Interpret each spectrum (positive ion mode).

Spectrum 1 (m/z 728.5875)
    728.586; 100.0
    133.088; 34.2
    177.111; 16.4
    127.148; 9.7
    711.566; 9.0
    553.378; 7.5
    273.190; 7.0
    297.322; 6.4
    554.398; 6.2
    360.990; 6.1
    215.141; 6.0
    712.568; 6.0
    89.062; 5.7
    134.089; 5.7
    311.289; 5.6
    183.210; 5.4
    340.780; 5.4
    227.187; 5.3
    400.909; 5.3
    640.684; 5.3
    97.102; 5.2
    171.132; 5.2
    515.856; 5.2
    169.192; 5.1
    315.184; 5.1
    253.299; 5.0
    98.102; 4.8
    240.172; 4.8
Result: Ion formula probably C38H82NO11+. Observed at 526 s.

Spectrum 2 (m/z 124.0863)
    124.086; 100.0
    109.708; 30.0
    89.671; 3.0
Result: Composition C6H10N3+; not identified further. A better scan would help confirm this. Observed at 504 s.

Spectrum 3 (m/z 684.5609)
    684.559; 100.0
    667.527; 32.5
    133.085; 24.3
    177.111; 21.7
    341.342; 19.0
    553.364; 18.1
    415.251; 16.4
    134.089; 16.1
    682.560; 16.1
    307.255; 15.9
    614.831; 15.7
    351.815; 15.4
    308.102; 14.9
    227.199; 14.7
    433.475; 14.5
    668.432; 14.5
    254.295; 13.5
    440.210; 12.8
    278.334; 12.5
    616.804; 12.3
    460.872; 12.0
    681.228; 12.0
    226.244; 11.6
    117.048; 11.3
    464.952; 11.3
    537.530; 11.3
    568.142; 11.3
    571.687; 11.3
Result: Ion formula probably C36H78NO10+. A better scan would help confirm this. Some main peaks are unassigned, so the spectrum may be mixed. Observed at 530 s.

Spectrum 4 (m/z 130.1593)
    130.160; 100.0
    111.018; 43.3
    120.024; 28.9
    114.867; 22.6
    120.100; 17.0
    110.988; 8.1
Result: Ion formula probably C8H20N+. Observed at 553 s.

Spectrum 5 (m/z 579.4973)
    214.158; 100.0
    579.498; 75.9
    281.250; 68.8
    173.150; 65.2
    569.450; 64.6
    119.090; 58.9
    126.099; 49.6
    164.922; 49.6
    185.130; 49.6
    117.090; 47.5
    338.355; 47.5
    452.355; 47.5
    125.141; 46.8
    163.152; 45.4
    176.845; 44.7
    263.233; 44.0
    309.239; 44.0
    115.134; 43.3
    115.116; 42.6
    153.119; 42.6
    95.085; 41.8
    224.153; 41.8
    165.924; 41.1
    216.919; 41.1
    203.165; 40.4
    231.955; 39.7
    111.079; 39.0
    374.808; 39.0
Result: Ion formula probably C36H67O5+. A better scan would help confirm this. Some main peaks are unassigned, so the spectrum may be mixed. Observed at 560 s.

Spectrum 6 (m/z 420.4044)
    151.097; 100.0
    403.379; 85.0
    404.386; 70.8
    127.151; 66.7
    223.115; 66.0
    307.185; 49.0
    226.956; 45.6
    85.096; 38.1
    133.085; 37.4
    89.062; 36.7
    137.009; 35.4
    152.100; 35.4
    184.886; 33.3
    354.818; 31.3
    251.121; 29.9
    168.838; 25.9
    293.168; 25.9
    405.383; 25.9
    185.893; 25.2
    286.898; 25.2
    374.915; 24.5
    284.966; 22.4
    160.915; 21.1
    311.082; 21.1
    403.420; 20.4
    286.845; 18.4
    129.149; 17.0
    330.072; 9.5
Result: Likely formula C24H50O4 ([M+NH4]+, ion C24H54NO4+). Some main peaks are unassigned, so the spectrum may be mixed. Observed at 539 s.

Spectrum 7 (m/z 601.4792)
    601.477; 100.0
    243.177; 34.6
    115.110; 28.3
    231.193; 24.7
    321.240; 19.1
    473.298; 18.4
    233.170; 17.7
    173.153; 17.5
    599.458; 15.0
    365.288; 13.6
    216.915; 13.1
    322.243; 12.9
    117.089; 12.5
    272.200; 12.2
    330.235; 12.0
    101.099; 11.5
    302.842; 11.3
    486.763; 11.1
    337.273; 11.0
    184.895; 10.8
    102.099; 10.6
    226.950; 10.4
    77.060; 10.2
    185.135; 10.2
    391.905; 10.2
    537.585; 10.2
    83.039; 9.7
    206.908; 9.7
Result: Ion formula probably C36H66NaO5+. This ion alone may not settle the call. Observed at 558 s.

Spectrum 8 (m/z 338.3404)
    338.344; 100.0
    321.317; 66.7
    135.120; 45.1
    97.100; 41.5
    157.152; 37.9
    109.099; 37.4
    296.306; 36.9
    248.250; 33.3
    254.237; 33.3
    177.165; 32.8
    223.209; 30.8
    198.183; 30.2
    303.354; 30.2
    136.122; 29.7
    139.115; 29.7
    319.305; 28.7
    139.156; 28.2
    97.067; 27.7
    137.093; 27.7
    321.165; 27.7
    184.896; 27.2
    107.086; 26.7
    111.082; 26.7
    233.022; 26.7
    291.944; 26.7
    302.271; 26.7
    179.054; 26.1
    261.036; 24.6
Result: Ion formula probably C22H44NO+. Some main peaks are unassigned, so the spectrum may be mixed. Observed at 519 s.

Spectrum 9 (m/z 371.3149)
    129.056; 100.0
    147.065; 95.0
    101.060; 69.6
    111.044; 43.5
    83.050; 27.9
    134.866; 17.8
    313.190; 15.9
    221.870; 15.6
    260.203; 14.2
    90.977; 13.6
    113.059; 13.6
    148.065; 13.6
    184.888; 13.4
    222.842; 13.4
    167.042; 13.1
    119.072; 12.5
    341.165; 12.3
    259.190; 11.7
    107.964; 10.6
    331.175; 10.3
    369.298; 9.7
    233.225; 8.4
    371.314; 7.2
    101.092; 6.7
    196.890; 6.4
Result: Likely Di(2-ethylhexyl) adipate, CCCCC(CC)COC(=O)CCCCC(=O)OCC(CC)CCCC (C22H42O4, [M+H]+). Class: Fatty Acyls. A better scan would help confirm this. Observed at 525 s.
Assigned peaks: 83.050 C5H7O+; 101.060 C5H9O2+; 111.044 C6H7O2+; 113.059 C6H9O2+; 129.056 C6H9O3+; 147.065 C6H11O4+; 259.190 C14H27O4+ (*OC(=O)CCCCC(=O)OCC(CC)CCCC); 371.314 C22H43O4+ (precursor)
Chance of each structure for C22H42O4 [M+H]+: Di(2-ethylhexyl) adipate, CCCCC(CC)COC(=O)CCCCC(=O)OCC(CC)CCCC: 81%; other: 19%

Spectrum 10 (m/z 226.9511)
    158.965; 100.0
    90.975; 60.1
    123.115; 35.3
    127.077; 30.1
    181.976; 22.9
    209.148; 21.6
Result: Reads as inorganic or metal-containing ion. A better scan would help confirm this. Observed at 529 s.

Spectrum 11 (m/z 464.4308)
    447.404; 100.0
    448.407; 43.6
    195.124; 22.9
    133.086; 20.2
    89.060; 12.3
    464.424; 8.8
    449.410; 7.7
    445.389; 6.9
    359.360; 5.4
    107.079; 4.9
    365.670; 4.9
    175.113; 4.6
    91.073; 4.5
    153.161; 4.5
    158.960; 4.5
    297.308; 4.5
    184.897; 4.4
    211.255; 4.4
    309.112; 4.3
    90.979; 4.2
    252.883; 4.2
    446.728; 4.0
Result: Likely formula C26H54O5 ([M+NH4]+, ion C26H58NO5+). A better scan would help confirm this. Observed at 536 s.
Assigned peaks: 195.124 C8H19O5+; 447.404 C26H55O5+ (NH3 lost)
Chance of each structure for C26H54O5 [M+NH4]+: 2-[2-[2-(2-octadecoxyethoxy)ethoxy]ethoxy]ethanol, CCCCCCCCCCCCCCCCCCOCCOCCOCCOCCO: 24%; other: 76%

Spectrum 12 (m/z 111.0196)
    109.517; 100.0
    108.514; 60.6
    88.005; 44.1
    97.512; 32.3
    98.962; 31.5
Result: Ion formula probably C2H8O3P+. A better scan would help confirm this. Some main peaks are unassigned, so the spectrum may be mixed. Observed at 521 s.

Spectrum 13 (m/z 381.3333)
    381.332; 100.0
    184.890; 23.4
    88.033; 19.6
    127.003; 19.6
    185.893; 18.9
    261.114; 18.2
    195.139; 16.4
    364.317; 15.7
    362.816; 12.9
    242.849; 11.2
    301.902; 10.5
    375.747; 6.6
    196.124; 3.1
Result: Composition C22H46NaO3+; not identified further. This ion alone may not settle the call. Some main peaks are unassigned, so the spectrum may be mixed. Observed at 538 s.

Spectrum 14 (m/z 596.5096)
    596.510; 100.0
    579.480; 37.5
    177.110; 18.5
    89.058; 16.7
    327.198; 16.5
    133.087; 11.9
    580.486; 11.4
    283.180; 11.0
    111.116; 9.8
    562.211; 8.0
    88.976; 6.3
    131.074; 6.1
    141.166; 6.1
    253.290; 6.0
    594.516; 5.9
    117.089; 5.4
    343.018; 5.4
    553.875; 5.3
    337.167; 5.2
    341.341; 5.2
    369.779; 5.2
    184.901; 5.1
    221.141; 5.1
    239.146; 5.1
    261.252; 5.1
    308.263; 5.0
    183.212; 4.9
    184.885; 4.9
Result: Ion formula probably C32H70NO8+. Observed at 529 s.

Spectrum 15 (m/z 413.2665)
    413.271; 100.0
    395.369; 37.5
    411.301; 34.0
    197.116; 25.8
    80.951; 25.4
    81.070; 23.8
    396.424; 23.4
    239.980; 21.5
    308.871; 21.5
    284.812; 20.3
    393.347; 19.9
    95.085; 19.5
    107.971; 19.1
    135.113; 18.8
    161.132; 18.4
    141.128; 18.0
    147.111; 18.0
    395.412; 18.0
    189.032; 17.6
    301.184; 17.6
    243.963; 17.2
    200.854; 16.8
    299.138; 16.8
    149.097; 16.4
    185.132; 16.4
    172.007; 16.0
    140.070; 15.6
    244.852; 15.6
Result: Small ions: 161.132 C12H17+, 141.128 C9H17O+, 95.085 C7H11+, 81.070 C6H9+. No confident formula. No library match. Observed at 523 s.

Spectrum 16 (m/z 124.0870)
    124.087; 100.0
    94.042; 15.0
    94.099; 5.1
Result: Composition C6H10N3+; not identified further. A better scan would help confirm this. Observed at 571 s.

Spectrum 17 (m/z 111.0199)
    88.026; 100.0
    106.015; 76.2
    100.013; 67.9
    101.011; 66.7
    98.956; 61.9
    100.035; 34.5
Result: Ion formula probably C2H8O3P+. A better scan would help confirm this. Some main peaks are unassigned, so the spectrum may be mixed. Observed at 520 s.

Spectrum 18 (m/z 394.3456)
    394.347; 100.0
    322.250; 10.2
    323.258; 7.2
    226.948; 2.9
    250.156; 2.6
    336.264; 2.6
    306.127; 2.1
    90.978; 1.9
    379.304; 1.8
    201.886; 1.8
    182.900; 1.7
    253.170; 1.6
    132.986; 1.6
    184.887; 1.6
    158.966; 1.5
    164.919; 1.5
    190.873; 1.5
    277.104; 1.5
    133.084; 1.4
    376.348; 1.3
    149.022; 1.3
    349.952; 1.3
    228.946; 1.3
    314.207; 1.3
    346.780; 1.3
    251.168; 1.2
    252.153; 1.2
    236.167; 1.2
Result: Composition C28H44N+; not identified further. A better scan would help confirm this. Observed at 565 s.

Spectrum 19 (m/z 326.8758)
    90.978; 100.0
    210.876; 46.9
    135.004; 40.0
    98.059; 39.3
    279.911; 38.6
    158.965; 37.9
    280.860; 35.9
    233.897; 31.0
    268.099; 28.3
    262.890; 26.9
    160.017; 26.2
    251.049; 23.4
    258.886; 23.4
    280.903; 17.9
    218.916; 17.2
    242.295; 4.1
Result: Reads as inorganic or metal-containing ion. A better scan would help confirm this. Observed at 569 s.

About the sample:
Species: Homo sapiens
Acquired on: maXis
This injection: material: skin swab, Armpit; method: C18 positive ESI, maXis Q-TOF; time: week 9; treatment: personal products resumed; clinical group: healthy
Title: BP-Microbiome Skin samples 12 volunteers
